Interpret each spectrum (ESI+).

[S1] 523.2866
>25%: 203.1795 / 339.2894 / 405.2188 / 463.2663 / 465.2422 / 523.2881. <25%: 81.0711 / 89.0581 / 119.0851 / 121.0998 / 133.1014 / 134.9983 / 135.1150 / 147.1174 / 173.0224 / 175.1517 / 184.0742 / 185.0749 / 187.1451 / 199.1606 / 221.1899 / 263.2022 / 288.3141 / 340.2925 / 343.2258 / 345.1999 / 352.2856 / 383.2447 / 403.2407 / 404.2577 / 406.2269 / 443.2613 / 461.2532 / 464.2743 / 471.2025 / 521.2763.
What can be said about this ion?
Best ion formula, uncertain: C26H44NaO9+. This scan alone may not settle the call. Retention time: 348 s.

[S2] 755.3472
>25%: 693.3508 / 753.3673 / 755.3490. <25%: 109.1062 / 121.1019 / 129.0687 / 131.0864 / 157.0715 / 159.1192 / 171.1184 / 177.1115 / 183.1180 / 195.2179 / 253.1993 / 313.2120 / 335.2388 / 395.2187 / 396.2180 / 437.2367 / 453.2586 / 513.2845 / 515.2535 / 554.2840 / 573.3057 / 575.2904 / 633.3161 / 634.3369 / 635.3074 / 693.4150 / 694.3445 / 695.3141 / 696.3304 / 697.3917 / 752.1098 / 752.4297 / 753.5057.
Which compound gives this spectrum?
Best ion formula, uncertain: C35H56NaO16+. This ion alone may not settle the call. Retention time: 348 s.

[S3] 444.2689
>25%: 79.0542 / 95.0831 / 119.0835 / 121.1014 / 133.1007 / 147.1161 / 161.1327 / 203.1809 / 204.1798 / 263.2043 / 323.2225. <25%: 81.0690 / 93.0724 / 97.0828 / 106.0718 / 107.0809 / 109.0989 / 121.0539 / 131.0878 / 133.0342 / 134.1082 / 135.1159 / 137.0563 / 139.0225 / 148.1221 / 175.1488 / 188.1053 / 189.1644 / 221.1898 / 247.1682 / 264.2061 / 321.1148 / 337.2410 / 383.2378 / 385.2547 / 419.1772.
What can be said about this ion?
Best ion formula, uncertain: C23H39O8+. The selected precursor is its M+1 isotope peak. Retention time: 350 s.

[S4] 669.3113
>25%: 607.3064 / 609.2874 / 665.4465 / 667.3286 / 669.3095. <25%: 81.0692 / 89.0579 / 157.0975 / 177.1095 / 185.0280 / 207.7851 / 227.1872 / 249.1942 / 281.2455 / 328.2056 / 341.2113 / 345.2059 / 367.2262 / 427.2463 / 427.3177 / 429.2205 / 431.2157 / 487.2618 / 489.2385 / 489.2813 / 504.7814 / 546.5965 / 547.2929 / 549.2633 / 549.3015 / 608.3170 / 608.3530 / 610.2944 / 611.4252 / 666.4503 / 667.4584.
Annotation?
Best ion formula, uncertain: C31H50NaO14+. This scan alone may not settle the call. Retention time: 349 s.

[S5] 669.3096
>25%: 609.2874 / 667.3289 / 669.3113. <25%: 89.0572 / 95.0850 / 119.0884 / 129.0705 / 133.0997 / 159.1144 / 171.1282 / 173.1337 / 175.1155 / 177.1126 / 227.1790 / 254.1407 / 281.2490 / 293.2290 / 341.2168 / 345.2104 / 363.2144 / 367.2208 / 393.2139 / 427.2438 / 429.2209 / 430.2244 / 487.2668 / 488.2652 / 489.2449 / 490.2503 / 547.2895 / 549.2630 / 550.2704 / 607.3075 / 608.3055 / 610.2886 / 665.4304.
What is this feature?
Best ion formula, uncertain: C31H50NaO14+. Retention time: 347 s.
Peak assignments: 669.3113 C31H50NaO14+ precursor; 609.2874 C29H46NaO12+ loss of C2H4O2; 607.3075 C30H48NaO11+ loss of CH2O3; 547.2895 C30H43O9+; 489.2449 C25H38NaO8+; 427.2438 C24H36NaO5+; 363.2144 C19H32NaO5+; 341.2168 C15H33O8+; 227.1790 C17H23+; 129.0705 C10H9+; 95.0850 C7H11+

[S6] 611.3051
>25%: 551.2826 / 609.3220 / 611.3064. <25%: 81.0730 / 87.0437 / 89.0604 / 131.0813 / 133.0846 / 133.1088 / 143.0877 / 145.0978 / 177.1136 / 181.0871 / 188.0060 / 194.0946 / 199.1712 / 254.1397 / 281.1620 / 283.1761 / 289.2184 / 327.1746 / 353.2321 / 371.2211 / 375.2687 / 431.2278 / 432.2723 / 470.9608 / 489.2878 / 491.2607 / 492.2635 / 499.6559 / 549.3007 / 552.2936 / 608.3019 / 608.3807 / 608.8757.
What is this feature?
Best ion formula, uncertain: C29H48NaO12+. This scan alone may not settle the call. Retention time: 350 s.

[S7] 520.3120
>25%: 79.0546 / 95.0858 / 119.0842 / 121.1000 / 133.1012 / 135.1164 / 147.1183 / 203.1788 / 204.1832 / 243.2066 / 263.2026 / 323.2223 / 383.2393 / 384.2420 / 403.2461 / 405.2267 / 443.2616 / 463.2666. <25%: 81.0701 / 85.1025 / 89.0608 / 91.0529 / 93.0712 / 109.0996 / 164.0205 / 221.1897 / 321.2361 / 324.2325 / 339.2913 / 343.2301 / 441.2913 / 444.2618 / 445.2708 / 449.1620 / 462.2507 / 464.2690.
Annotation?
The ion is C25H46NO10+. This scan alone may not settle the call. Retention time: 349 s.

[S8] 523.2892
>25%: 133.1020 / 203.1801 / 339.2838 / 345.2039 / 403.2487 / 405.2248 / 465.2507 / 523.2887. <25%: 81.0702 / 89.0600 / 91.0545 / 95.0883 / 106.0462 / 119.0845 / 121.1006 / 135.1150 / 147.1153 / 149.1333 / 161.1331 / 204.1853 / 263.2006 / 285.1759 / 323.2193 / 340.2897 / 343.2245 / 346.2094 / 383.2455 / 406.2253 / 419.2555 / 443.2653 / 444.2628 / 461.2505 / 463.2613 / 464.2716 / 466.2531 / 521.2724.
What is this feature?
Ion C26H44NaO9+, likely [M+Na]+ of C26H44O9; structure open. Retention time: 349 s.
Peak assignments: 523.2887 C26H44NaO9+ precursor; 461.2505 C24H38NaO7+ loss of C2H6O2; 405.2248 C21H34NaO6+; 403.2487 C24H35O5+; 345.2039 C19H30NaO4+; 343.2245 C20H32NaO3+; 323.2193 C17H32NaO4+; 263.2006 C17H27O2+; 203.1801 C15H23+; 161.1331 C12H17+; 121.1006 C9H13+; 119.0845 C9H11+; 91.0545 C7H7+; 89.0600 C4H9O2+; 81.0702 C6H9+

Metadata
Species: Homo sapiens
Instrument: maXis
Study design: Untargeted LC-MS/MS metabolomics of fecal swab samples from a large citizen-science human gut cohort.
Clinical group: healthy
Material: feces
Extract: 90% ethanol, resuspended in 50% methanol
Study: AmericanGut3K dataset
